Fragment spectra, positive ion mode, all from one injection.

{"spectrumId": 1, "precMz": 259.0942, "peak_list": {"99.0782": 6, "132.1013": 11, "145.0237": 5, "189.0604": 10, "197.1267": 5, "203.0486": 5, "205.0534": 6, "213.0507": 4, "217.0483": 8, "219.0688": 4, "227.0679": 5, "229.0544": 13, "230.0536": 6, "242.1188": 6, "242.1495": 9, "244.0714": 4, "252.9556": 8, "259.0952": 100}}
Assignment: Precursor loses CH4O to 227.0679. Low-mass fragments fit 132.1013 C6H14NO2+. Observed at 61 s.

{"spectrumId": 2, "precMz": 444.1717, "peak_list": {"85.0436": 6, "120.0600": 6, "136.0610": [85, "C5H6N5+"], "137.0685": 6, "154.0361": 7, "159.0252": 6, "165.0531": [8, "C9H9O3+"], "167.0642": [12, "C4H11N2O5+"], "191.0347": 7, "199.0898": 6, "265.1570": 11, "282.1207": [12, "C16H16N3O2+ loss of CH10N2O7"], "287.0873": 6, "287.1132": 7, "313.0531": 6, "437.1341": 7, "442.1821": 10, "444.1670": [100, "C17H26N5O9+ precursor"]}}
Assignment: Tentative composition C17H26N5O9+. A better scan would help confirm this. (p = 0.74). Observed at 56 s.

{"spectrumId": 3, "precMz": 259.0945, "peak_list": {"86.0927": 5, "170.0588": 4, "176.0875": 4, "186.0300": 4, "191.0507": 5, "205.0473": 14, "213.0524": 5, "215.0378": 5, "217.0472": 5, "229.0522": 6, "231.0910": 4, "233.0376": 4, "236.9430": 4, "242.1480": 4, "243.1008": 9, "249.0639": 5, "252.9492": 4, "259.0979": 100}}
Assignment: Precursor loses C3H6 to 217.0472, C2H6O to 213.0524. Observed at 54 s.

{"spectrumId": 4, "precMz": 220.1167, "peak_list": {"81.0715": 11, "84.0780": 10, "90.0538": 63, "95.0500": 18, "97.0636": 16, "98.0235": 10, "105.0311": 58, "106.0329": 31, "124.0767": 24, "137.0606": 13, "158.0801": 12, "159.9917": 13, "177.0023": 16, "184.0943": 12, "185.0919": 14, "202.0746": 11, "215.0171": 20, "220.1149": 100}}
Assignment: Tentatively pantothenic acid, CC(C)(CO)C(O)C(=O)NCCC(=O)O (C9H17NO5, [M+H]+). Observed at 69 s.

{"spectrumId": 5, "precMz": 191.1166, "peak_list": {"136.0305": 3, "148.0719": 12, "149.0484": 2, "151.0439": 3, "154.0435": 3, "155.0225": 2, "160.0749": [100, "C10H10NO+ loss of CH5N"], "161.0792": 7, "162.0089": 3, "179.0072": 5, "179.0468": 2, "191.1166": [33, "C11H15N2O+ precursor"]}}
Assignment: Likely formula C11H14N2O ([M+H]+, ion C11H15N2O+). Class: Indoles and derivatives. A better scan would help confirm this. (p = 0.93). Observed at 51 s.
Ranked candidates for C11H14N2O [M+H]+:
- 0.22 N-Methylserotonin, CNCCc1c[nH]c2ccc(O)cc12
- 0.06 Norpsilocin, CNCCc1c[nH]c2cccc(O)c12
- 0.04 alline, CN1CCC2(O)c3ccccc3NC12
- 0.68 not listed

{"spectrumId": 6, "precMz": 332.0959, "peak_list": {"79.0511": 2, "105.0323": [100, "C7H5O+"], "106.0341": 8, "123.0420": 13, "147.0278": [5, "C5H7O5+ loss of C8H11NO4"], "149.0601": 6, "165.0379": [5, "C5H9O6+ loss of C8H9NO3"], "168.0674": 2, "193.0316": 7, "269.0661": 3, "279.0508": 4, "285.1748": 2, "297.0598": 49, "298.0645": 7, "315.0748": 10}}
Assignment: Tentatively 2-benzoyloxy-3,4,5-trihydroxyhexanedioic acid, O=C(OC(C(=O)O)C(O)C(O)C(O)C(=O)O)c1ccccc1 (C13H14O9, [M+NH4]+). A better scan would help confirm this. (p = 0.51). Observed at 71 s.
Ranked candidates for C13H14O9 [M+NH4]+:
- 0.51 2-benzoyloxy-3,4,5-trihydroxyhexanedioic acid, O=C(OC(C(=O)O)C(O)C(O)C(O)C(=O)O)c1ccccc1
- 0.49 not listed

{"spectrumId": 7, "precMz": 315.0696, "peak_list": {"101.0219": 3, "105.0321": [100, "C7H5O+"], "106.0359": 7, "123.0421": [10, "C7H7O2+ loss of C6H8O7"], "129.0161": 3, "147.0271": [7, "C5H7O5+ loss of C8H8O4"], "165.0375": 3, "184.0376": 2, "195.0648": 2, "251.0528": 3, "279.0518": 2, "297.0604": 13, "315.0681": [3, "C13H15O9+ precursor"]}}
Assignment: Tentatively 2-benzoyloxy-3,4,5-trihydroxyhexanedioic acid, O=C(OC(C(=O)O)C(O)C(O)C(O)C(=O)O)c1ccccc1 (C13H14O9, [M+H]+). (p = 0.65). Observed at 71 s.
Ranked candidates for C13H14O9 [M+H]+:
- 0.65 2-benzoyloxy-3,4,5-trihydroxyhexanedioic acid, O=C(OC(C(=O)O)C(O)C(O)C(O)C(=O)O)c1ccccc1
- 0.35 not listed

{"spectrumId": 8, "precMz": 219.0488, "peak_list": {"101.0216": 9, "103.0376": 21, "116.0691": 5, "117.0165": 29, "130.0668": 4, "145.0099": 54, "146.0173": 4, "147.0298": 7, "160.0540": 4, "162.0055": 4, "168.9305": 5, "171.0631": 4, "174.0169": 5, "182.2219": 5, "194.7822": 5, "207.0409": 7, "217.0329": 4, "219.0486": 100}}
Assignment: Low-mass fragments fit 103.0376 C4H7O3+. Observed at 52 s.

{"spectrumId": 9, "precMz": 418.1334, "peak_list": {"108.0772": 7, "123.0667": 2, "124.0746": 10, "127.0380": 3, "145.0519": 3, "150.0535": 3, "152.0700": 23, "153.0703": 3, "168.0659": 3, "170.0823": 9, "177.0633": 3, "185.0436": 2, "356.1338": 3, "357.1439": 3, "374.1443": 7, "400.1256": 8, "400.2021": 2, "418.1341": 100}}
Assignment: Precursor loses CO2 to 374.1443. Low-mass fragments fit 152.0700 C8H10NO2+, 127.0380 C6H7O3+, 124.0746 C7H10NO+. Observed at 55 s.

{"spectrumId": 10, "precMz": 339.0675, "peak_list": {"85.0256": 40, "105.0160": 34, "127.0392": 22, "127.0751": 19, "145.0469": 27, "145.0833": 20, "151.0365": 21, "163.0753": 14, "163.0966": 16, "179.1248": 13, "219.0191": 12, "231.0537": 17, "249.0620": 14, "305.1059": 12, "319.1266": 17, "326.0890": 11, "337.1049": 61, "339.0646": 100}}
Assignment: No annotation. Observed at 66 s.

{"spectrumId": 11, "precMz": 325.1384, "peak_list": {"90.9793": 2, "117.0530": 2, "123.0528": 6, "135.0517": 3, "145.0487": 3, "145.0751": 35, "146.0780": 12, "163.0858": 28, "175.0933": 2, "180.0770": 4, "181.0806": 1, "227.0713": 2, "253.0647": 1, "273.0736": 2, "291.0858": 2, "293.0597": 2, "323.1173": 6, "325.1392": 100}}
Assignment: Precursor loses C6H10O5 to 163.0858, C6H12O6 to 145.0751. Low-mass fragments fit 145.0751 C9H9N2+, 117.0530 C5H9O3+. Observed at 53 s.

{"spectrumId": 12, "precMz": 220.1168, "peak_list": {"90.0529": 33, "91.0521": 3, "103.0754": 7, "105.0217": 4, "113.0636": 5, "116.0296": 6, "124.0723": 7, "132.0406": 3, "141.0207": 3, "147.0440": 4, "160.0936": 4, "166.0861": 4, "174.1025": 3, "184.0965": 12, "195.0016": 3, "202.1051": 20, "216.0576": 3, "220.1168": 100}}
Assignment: The ion is C9H18NO5+. Observed at 67 s.

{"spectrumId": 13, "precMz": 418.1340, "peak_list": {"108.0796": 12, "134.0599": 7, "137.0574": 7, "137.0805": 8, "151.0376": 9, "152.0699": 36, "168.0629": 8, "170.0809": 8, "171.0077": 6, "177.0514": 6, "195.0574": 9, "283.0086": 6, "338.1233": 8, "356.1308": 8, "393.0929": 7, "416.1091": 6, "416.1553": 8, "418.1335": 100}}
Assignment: Tentative composition C17H24NO11+. A better scan would help confirm this. Observed at 58 s.

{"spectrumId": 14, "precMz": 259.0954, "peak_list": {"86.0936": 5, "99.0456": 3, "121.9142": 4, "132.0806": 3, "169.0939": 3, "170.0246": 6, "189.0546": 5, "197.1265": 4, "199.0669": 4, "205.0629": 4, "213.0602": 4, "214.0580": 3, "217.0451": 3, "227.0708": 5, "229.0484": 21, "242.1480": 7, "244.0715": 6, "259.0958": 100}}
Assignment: Tentative composition C15H15O4+. Observed at 62 s.

{"spectrumId": 15, "precMz": 297.0592, "peak_list": {"83.0126": [6, "C4H3O2+"], "99.0782": 3, "102.0257": 3, "105.0320": [100, "C7H5O+ loss of C6H8O7"], "118.0305": 8, "119.0252": 4, "120.0273": 11, "123.0409": 3, "153.0488": 3, "185.0868": 4, "256.0237": 3, "261.1313": 5, "263.0873": 3, "276.3208": 4, "277.0812": 4, "283.0413": 3, "289.1717": 3, "297.0577": [18, "C13H13O8+ precursor"]}}
Assignment: Tentative composition C13H13O8+. A better scan would help confirm this. (p = 0.80). Observed at 72 s.

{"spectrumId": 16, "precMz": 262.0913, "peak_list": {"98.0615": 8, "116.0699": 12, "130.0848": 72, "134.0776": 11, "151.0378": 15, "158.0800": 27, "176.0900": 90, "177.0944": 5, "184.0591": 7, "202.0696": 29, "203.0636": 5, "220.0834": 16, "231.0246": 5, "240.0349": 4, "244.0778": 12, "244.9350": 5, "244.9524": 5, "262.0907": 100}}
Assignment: Precursor loses C2H4O2 to 202.0696, C3H2O3 to 176.0900. Formula candidates: C10H16NO7+ 0.73. If right, neutral C10H15NO7, [M+H]+. Assuming C10H16NO7+: assigned ions: 202.0696 C8H12NO5+, 184.0591 C8H10NO4+, 176.0900 C7H14NO4+, 158.0800 C7H12NO3+, 151.0378 C8H7O3+, 130.0848 C6H12NO2+, 116.0699 C5H10NO2+. Observed at 57 s.

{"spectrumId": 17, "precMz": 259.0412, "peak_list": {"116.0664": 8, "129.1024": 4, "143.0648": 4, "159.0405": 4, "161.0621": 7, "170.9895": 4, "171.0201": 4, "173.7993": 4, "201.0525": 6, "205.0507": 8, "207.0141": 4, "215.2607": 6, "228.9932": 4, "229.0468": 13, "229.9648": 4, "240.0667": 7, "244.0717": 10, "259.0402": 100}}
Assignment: Unknown. Observed at 52 s.

{"spectrumId": 18, "precMz": 332.0966, "peak_list": {"105.0328": [100, "C7H5O+"], "123.0423": [21, "C7H7O2+"], "147.0305": 8, "149.0569": 8, "151.0344": 6, "156.1029": 9, "193.0365": 6, "197.1262": 7, "199.0095": 4, "215.1426": 4, "219.0119": [5, "C7H7O8+ loss of C6H11NO"], "255.0458": 4, "265.0532": [4, "C9H13O9+ loss of C4H5N"], "269.0653": 8, "273.0456": 4, "297.0576": [21, "C13H13O8+ loss of H2O + NH3"], "315.0689": [9, "C13H15O9+ loss of NH3"], "330.1062": 5}}
Assignment: Likely formula C13H14O9 ([M+NH4]+, ion C13H18NO9+). A better scan would help confirm this. (p = 0.91). Observed at 72 s.
Ranked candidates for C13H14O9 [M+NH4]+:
- 0.45 2-benzoyloxy-3,4,5-trihydroxyhexanedioic acid, O=C(OC(C(=O)O)C(O)C(O)C(O)C(=O)O)c1ccccc1
- 0.04 O=C(OC(C(O)C(=O)O)C(O)C(O)C(=O)O)c1ccccc1 (in silico)
- 0.51 not listed

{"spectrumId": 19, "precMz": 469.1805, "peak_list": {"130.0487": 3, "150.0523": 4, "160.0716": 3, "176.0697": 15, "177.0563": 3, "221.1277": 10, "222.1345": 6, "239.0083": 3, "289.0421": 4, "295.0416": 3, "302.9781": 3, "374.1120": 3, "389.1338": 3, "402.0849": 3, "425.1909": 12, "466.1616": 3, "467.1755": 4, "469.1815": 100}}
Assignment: Precursor loses CO2 to 425.1909. Low-mass fragments fit 130.0487 C5H8NO3+. Observed at 51 s.

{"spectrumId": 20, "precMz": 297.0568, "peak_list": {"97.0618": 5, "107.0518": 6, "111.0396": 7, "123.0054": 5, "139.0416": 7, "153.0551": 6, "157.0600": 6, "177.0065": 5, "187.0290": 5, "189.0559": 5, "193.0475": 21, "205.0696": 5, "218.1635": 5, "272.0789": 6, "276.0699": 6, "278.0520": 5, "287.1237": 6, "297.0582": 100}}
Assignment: Low-mass fragments fit 157.0600 C6H9N2O3+. Observed at 66 s.

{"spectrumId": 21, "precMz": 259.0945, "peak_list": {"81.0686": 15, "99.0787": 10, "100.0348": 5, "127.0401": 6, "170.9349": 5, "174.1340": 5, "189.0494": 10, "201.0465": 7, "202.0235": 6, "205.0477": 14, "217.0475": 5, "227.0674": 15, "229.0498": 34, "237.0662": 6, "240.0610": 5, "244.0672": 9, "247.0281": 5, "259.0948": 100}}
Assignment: The ion is C15H15O4+. Observed at 60 s.

{"spectrumId": 22, "precMz": 315.0694, "peak_list": {"101.0219": [4, "C4H5O3+"], "105.0322": [100, "C7H5O+"], "106.0355": 7, "123.0423": [16, "C7H7O2+ loss of C6H8O7"], "129.0185": 2, "147.0273": [11, "C5H7O5+ loss of C8H8O4"], "149.0588": 3, "153.0527": [4, "C8H9O3+ loss of C5H6O6"], "165.0389": 4, "195.0644": [14, "C10H11O4+ loss of C3H4O5"], "233.0254": 5, "251.0521": [6, "C12H11O6+ loss of CH2O2 + H2O"], "279.0489": 4, "297.0605": 18, "315.0682": [19, "C13H15O9+ precursor"]}}
Assignment: Tentatively 2-benzoyloxy-3,4,5-trihydroxyhexanedioic acid, O=C(OC(C(=O)O)C(O)C(O)C(O)C(=O)O)c1ccccc1 (C13H14O9, [M+H]+). (p = 0.64). Observed at 72 s.
Ranked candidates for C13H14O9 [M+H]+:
- 0.64 2-benzoyloxy-3,4,5-trihydroxyhexanedioic acid, O=C(OC(C(=O)O)C(O)C(O)C(O)C(=O)O)c1ccccc1
- 0.36 not listed

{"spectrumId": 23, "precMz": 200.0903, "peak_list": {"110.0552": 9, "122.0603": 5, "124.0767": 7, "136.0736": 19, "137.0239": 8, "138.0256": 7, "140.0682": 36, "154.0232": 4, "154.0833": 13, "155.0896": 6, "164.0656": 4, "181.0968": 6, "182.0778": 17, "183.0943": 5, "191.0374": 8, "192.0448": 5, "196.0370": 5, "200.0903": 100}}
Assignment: The ion is C9H14NO4+. A better scan would help confirm this. Observed at 64 s.

{"spectrumId": 24, "precMz": 262.0908, "peak_list": {"88.0765": 5, "98.0592": [11, "C5H8NO+ loss of C5H8O6"], "99.0434": [4, "C5H7O2+ loss of C5H9NO5"], "116.0694": [19, "C5H10NO2+ loss of C5H6O5"], "130.0850": [64, "C6H12NO2+ loss of C4H4O5"], "134.0796": [8, "C5H12NO3+ loss of C5H4O4"], "158.0784": 12, "176.0896": [78, "C7H14NO4+ loss of C3H2O3"], "177.0944": 7, "184.0594": [5, "C8H10NO4+ loss of C2H6O3"], "202.0696": [34, "C8H12NO5+ loss of C2H4O2"], "217.0296": 5, "220.0839": 9, "231.0469": 6, "244.0784": 11, "244.1064": 4, "245.0871": 6, "262.0903": [100, "C10H16NO7+ precursor"]}}
Assignment: Tentative composition C10H16NO7+. (p = 0.53). Observed at 56 s.

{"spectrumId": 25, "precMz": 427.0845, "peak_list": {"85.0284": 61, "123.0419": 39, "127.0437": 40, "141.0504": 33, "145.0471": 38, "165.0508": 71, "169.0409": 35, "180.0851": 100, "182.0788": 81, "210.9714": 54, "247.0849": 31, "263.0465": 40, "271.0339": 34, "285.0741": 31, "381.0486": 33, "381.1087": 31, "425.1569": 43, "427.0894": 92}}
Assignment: Low-mass fragments fit 85.0284 C4H5O2+. Observed at 62 s.

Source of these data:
Source: Citrus sinensis
MS platform: maXis 4G
Preparation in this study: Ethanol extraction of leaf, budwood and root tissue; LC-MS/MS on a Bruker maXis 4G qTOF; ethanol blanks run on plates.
Strain: Parson Brown scion
Disease rating: 2
Extract: ethanol
Health: Survivor
Setting: orchard grove
Material: Roots
Genotype: rootstock Sour Orange
Title: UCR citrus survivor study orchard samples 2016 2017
